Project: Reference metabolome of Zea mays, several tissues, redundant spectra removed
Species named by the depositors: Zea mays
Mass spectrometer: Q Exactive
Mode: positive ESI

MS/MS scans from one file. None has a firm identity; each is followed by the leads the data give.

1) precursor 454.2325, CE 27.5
72.081 = 100 "C4H10N+", 84.081 = 12 "C5H10N+", 91.054 = 6 "C7H7+", 107.049 = 6 "C7H7O+", 112.112 = 11 "C7H14N+", 119.049 = 16 "C8H7O+", 121.028 = 6 "C7H5O2+", 135.044 = 5 "C8H7O2+", 145.028 = 5 "C9H5O2+", 147.044 = 57 "C9H7O2+", 155.118 = 5 "C8H15N2O+", 160.076 = 5 "C10H10NO+", 163.039 = 26 "C9H7O3+", 168.066 = 5 "C8H10NO3+", 188.070 = 11 "C11H10NO2+", 199.075 = 48 "C13H11O2+", 204.101 = 11 "C12H14NO2+", 216.065 = 7 "C12H10NO3+", 220.097 = 12 "C12H14NO3+", 243.113 = 4 "C14H15N2O2+", 244.096 = 12 "C14H14NO3+", 261.123 = 5 "C14H17N2O3+", 292.201 = 6 "C16H26N3O2+", 383.161 = 5 "C21H23N2O5+ (loss of C4H9N)", 436.222 = 12 "C25H30N3O4+ (loss of H2O)", 437.206 = 19 "C25H29N2O5+ (loss of NH3)", 454.233 = 45 "C25H32N3O5+ (precursor)"
ID: Best ion formula, uncertain: C25H32N3O5+. Confidence 0.57.

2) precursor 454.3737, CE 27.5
55.055 = 12 "C4H7+", 57.070 = 69 "C4H9+", 67.054 = 6 "C5H7+", 69.070 = 15 "C5H9+", 71.085 = 38 "C5H11+", 73.065 = 7 "C4H9O+", 74.060 = 18, 81.070 = 10 "C6H9+", 83.085 = 8 "C6H11+", 85.101 = 21 "C6H13+", 89.060 = 100 "C4H9O2+", 93.070 = 5 "C7H9+", 95.085 = 9 "C7H11+", 97.101 = 8 "C7H13+", 98.984 = 15, 99.117 = 4 "C7H15+", 107.070 = 5 "C4H11O3+", 121.101 = 4 "C9H13+", 133.086 = 31 "C6H13O3+", 155.010 = 8, 177.112 = 10 "C8H17O4+", 243.232 = 5 "C15H31O2+", 283.175 = 15 "C12H27O7+", 339.288 = 11 "C21H39O3+", 437.347 = 30 "C23H49O7+ (loss of NH3)"
ID: [M+NH4]+ of C23H48O7; a weak lead is CCCCCCCCCCCOCCOCCOCCOCCOCCOCCO or something close to it. Likely class: Organooxygen compounds. Confidence 0.63.
Candidates for C23H48O7 [M+NH4]+, with the chance of each: CCCCCCCCCCCOCCOCCOCCOCCOCCOCCO, p=0.63 | none of these, p=0.37

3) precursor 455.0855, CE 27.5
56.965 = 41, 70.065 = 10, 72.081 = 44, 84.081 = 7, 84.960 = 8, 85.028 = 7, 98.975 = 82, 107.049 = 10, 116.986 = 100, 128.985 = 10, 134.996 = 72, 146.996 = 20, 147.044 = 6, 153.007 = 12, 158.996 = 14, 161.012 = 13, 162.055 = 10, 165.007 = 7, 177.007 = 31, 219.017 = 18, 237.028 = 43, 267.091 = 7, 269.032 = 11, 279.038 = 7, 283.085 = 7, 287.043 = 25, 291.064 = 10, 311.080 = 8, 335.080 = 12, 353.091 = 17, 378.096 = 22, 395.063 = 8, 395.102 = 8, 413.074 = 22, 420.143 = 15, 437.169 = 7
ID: Precursor loses C2H2O to 413.074. Fragments with one fitting formula: 107.049 C7H7O+, 85.028 C4H5O2+, 84.081 C5H10N+, 72.081 C4H10N+, 70.065 C4H8N+. No formula scored well. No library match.

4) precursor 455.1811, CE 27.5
70.065 = 5 "C4H8N+", 72.081 = 93 "C4H10N+", 76.021 = 9, 84.044 = 5 "C4H6NO+", 98.975 = 5, 107.049 = 15 "C7H7O+", 116.986 = 8, 145.028 = 5 "C9H5O2+", 150.078 = 7, 162.022 = 8, 177.054 = 6 "C10H9O3+", 192.039 = 8, 220.051 = 6, 235.075 = 10 "C16H11O2+", 248.047 = 9, 263.070 = 22 "C17H11O3+", 278.055 = 5, 291.064 = 41 "C18H11O4+", 306.051 = 20 "C18H10O5+•", 316.060 = 9, 318.049 = 15, 321.075 = 11 "C19H13O5+", 322.046 = 5, 323.091 = 13 "C19H15O5+", 336.060 = 8, 346.070 = 7, 348.085 = 5, 349.070 = 21, 362.064 = 6, 366.097 = 9 "C20H16NO6+ (loss of C4H11NO)", 367.080 = 13 "C20H15O7+ (loss of C4H12N2)", 378.096 = 100 "C21H16NO6+ (loss of C3H11NO)", 379.099 = 7, 420.143 = 65 "C24H22NO6+ (loss of H2O + NH3)", 421.146 = 5, 437.170 = 44 "C24H25N2O6+ (loss of H2O)"
ID: Best ion formula, uncertain: C24H27N2O7+. Confidence 0.80.

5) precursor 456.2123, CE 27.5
55.054 = 18 "C4H7+", 70.065 = 61 "C4H8N+", 72.081 = 62 "C4H10N+", 89.038 = 13 "C7H5+", 98.060 = 17 "C5H8NO+", 117.033 = 31 "C8H5O+", 145.028 = 100 "C9H5O2+", 147.043 = 5 "C9H7O2+", 149.060 = 15 "C9H9O2+", 177.054 = 84 "C10H9O3+", 205.065 = 43 "C15H9O+", 217.064 = 5 "C16H9O+", 233.059 = 42 "C16H9O2+", 237.090 = 5 "C16H13O2+", 245.059 = 10 "C17H9O2+", 248.046 = 11, 249.054 = 17 "C16H9O3+", 259.096 = 4 "C15H15O4+", 263.070 = 10 "C17H11O3+", 264.077 = 14 "C15H10N3O2+", 265.085 = 6, 267.064 = 6 "C16H11O4+", 277.048 = 10, 277.085 = 11 "C18H13O3+", 280.035 = 24, 288.065 = 22, 291.065 = 83, 295.059 = 16 "C17H11O5+", 318.075 = 11, 319.060 = 14, 320.091 = 12, 348.085 = 13, 389.149 = 23 "C23H21N2O4+ (loss of CH9NO2)", 390.132 = 59, 407.159 = 68 "C23H23N2O5+ (loss of CH7NO)", 439.182 = 5
ID: Best ion formula, uncertain: C24H30N3O6+. Confidence 0.57.

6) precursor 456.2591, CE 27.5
55.054 = 8 "C4H7+", 67.054 = 5 "C5H7+", 69.070 = 9 "C5H9+", 73.028 = 7 "C3H5O2+", 79.054 = 11 "C6H7+", 81.070 = 10 "C6H9+", 86.096 = 100 "C5H12N+", 91.054 = 42 "C7H7+", 93.070 = 13 "C7H9+", 95.049 = 6 "C6H7O+", 98.060 = 5 "C5H8NO+", 105.070 = 54 "C8H9+", 107.085 = 6 "C8H11+", 109.065 = 9 "C7H9O+", 119.085 = 17 "C9H11+", 121.101 = 4 "C9H13+", 129.070 = 6 "C10H9+", 131.085 = 32 "C10H11+", 132.102 = 32 "C6H14NO2+", 133.101 = 68 "C10H13+", 147.117 = 24 "C11H15+", 149.096 = 9 "C10H13O+", 151.075 = 6 "C9H11O2+", 151.111 = 12 "C10H15O+", 175.112 = 14 "C12H15O+", 193.122 = 11 "C12H17O2+", 260.200 = 7 "C17H26NO+", 278.211 = 7 "C17H28NO2+", 306.205 = 21 "C18H28NO3+", 324.216 = 32 "C18H30NO4+"
ID: Likely formula C23H37NO8 ([M+H]+, ion C23H38NO8+). Likely class: Carboxylic acids and derivatives. Confidence 0.78.
Candidates for C23H37NO8 [M+H]+, with the chance of each: CCC=CCC1C(=O)CCC1CC(=O)NC(C(=O)OC1OCC(O)C(O)C1O)C(C)CC (in silico), p=0.15 | none of these, p=0.85

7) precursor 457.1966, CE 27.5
55.054 = 7 "C4H7+", 70.065 = 8 "C4H8N+", 72.081 = 75 "C4H10N+", 98.060 = 6 "C5H8NO+", 131.049 = 6 "C9H7O+", 133.101 = 11 "C10H13+", 141.033 = 6, 146.060 = 34 "C9H8NO+", 174.055 = 8 "C10H8NO2+", 191.070 = 17 "C11H11O3+", 192.065 = 8 "C10H10NO3+", 201.053 = 100, 220.052 = 6, 229.049 = 8 "C13H9O4+", 235.074 = 20 "C16H11O2+", 237.090 = 8 "C16H13O2+", 241.037 = 8, 245.043 = 6, 248.046 = 6, 256.060 = 63 "C14H10NO4+", 259.096 = 32 "C15H15O4+", 263.070 = 35 "C17H11O3+", 265.049 = 6 "C16H9O4+", 265.086 = 12 "C17H13O3+", 266.032 = 6, 280.072 = 10 "C17H12O4+•", 282.088 = 6, 291.064 = 44, 296.104 = 13 "C18H16O4+•", 298.107 = 11 "C17H16NO4+", 308.067 = 6, 323.091 = 86 "C19H15O5+", 333.143 = 7, 422.159 = 37 "C24H24NO6+ (loss of H2O + NH3)", 439.186 = 73 "C24H27N2O6+ (loss of H2O)", 457.195 = 13 "C24H29N2O7+ (precursor)"
ID: Likely formula C24H28N2O7 ([M+H]+, ion C24H29N2O7+). Confidence 0.87.
Candidates for C24H28N2O7 [M+H]+, with the chance of each: COc1cc(C2c3cc(O)c(OC)cc3C=C(C(=O)O)C2C(=O)NCCCCN)ccc1O (in silico), p=0.15 | none of these, p=0.85

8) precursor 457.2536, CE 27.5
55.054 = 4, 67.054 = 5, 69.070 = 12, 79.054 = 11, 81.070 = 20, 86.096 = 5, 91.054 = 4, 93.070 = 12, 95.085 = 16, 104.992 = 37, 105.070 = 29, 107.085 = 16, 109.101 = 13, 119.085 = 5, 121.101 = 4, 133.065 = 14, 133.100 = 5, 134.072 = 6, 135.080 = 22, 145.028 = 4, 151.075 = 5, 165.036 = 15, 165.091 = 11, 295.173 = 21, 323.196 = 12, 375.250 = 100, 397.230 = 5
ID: Fragments with one fitting formula: 135.080 C9H11O+, 119.085 C9H11+, 109.101 C8H13+, 107.085 C8H11+, 105.070 C8H9+, 95.085 C7H11+, 93.070 C7H9+, 86.096 C5H12N+, 81.070 C6H9+, 79.054 C6H7+, 69.070 C5H9+, 67.054 C5H7+. No formula scored well. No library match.

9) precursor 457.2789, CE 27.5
53.039 = 18 "C4H5+", 55.018 = 38 "C3H3O+", 55.054 = 64 "C4H7+", 67.054 = 100 "C5H7+", 69.033 = 40 "C4H5O+", 69.070 = 84 "C5H9+", 71.049 = 11 "C4H7O+", 79.054 = 66 "C6H7+", 81.033 = 77 "C5H5O+", 81.070 = 85 "C6H9+", 83.049 = 18 "C5H7O+", 83.085 = 18 "C6H11+", 91.054 = 21 "C7H7+", 93.070 = 76 "C7H9+", 95.049 = 17 "C6H7O+", 95.085 = 79 "C7H11+", 97.028 = 59 "C5H5O2+", 97.064 = 13 "C6H9O+", 97.101 = 14 "C7H13+", 105.070 = 30 "C8H9+", 107.085 = 35 "C8H11+", 109.028 = 74 "C6H5O2+", 109.064 = 12 "C7H9O+", 109.101 = 41 "C8H13+", 119.085 = 35 "C9H11+", 121.101 = 16 "C9H13+", 123.080 = 14 "C8H11O+", 127.038 = 40 "C6H7O3+", 131.085 = 10 "C10H11+", 133.101 = 12 "C10H13+", 137.096 = 17 "C9H13O+", 139.112 = 29 "C9H15O+", 143.085 = 10 "C11H11+", 147.116 = 12 "C11H15+", 277.215 = 75, 295.226 = 50 "C18H31O3+"
ID: Best ion formula, uncertain: C24H41O8+. Confidence 0.80.

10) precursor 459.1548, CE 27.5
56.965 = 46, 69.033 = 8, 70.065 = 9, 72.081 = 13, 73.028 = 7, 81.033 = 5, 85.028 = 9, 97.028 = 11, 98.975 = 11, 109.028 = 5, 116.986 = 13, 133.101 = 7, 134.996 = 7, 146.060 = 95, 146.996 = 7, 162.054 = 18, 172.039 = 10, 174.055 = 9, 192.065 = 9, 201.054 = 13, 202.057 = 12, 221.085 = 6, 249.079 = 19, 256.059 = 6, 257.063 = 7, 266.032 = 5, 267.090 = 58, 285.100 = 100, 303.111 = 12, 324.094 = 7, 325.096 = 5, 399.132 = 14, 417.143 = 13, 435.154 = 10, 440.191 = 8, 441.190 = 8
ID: Best ion formula, uncertain: C26H23N2O6+.

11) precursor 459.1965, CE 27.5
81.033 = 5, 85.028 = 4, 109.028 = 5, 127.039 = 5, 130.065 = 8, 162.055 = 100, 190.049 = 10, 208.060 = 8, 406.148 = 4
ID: Fragments with one fitting formula: 130.065 C9H8N+, 127.039 C6H7O3+. Formula candidates: C20H31N2O10+ 0.28. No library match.

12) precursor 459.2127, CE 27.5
72.081 = 4 "C4H10N+", 89.038 = 7 "C7H5+", 117.033 = 27 "C8H5O+", 119.049 = 4 "C8H7O+", 145.028 = 81 "C9H5O2+", 147.044 = 12 "C9H7O2+", 149.060 = 11 "C9H9O2+", 177.054 = 100 "C10H9O3+", 265.154 = 19 "C14H21N2O3+", 441.202 = 7 "C24H29N2O6+ (loss of H2O)"
ID: Best ion formula, uncertain: C24H31N2O7+. Confidence 0.50.

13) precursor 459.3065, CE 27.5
55.055 = 7 "C4H7+", 56.050 = 4 "C3H6N+", 67.054 = 10 "C5H7+", 79.054 = 7 "C6H7+", 81.070 = 13 "C6H9+", 83.060 = 21 "C4H7N2+", 83.085 = 4 "C6H11+", 84.044 = 100 "C4H6NO+", 91.054 = 6 "C7H7+", 93.070 = 10 "C7H9+", 95.085 = 5 "C7H11+", 101.071 = 7 "C4H9N2O+", 102.055 = 18 "C4H8NO2+", 107.085 = 4 "C8H11+", 111.080 = 4 "C7H11O+", 129.066 = 24 "C5H9N2O2+", 130.050 = 67 "C5H8NO3+", 147.076 = 19 "C5H11N2O3+", 148.060 = 9 "C5H10NO4+", 277.216 = 5 "C18H29O2+", 324.180 = 5, 341.206 = 9 "C17H29N2O5+"
ID: Likely formula C23H42N2O7 ([M+H]+, ion C23H43N2O7+). Likely class: Carboxylic acids and derivatives. Confidence 0.90.

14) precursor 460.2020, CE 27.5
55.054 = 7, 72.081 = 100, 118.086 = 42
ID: Fragments with one fitting formula: 118.086 C5H12NO2+, 72.081 C4H10N+, 55.054 C4H7+. Formula candidates: C17H34NO13+ 0.86; C30H26N3O2+ 0.12. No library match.

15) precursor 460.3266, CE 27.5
55.018 = 9 "C3H3O+", 55.055 = 33 "C4H7+", 57.070 = 5 "C4H9+", 67.054 = 94 "C5H7+", 69.033 = 24 "C4H5O+", 69.070 = 39 "C5H9+", 71.049 = 11 "C4H7O+", 73.028 = 5 "C3H5O2+", 79.054 = 33 "C6H7+", 81.033 = 34 "C5H5O+", 81.070 = 100 "C6H9+", 83.049 = 5 "C5H7O+", 83.085 = 15 "C6H11+", 85.028 = 24 "C4H5O2+", 91.054 = 22 "C7H7+", 93.070 = 48 "C7H9+", 95.085 = 72 "C7H11+", 97.028 = 35 "C5H5O2+", 99.044 = 17 "C5H7O2+", 105.070 = 22 "C8H9+", 107.085 = 22 "C8H11+", 109.028 = 15 "C6H5O2+", 109.101 = 29 "C8H13+", 119.085 = 19 "C9H11+", 121.101 = 17 "C9H13+", 123.117 = 13 "C9H15+", 127.039 = 17 "C6H7O3+", 133.101 = 14 "C10H13+", 147.117 = 5 "C11H15+", 151.075 = 10 "C9H11O2+", 263.237 = 16 "C18H31O+", 371.258 = 10 "C24H35O3+ (loss of H11NO4)", 389.267 = 10 "C24H37O4+ (loss of H9NO3)", 407.278 = 13 "C24H39O5+ (loss of 2 H2O + NH3)", 425.289 = 19 "C24H41O6+ (loss of H2O + NH3)", 460.333 = 23
ID: Tentatively the lipid FA 18:2 ester of glucose (C24H42O7, [M+NH4]+). Confidence 0.51.
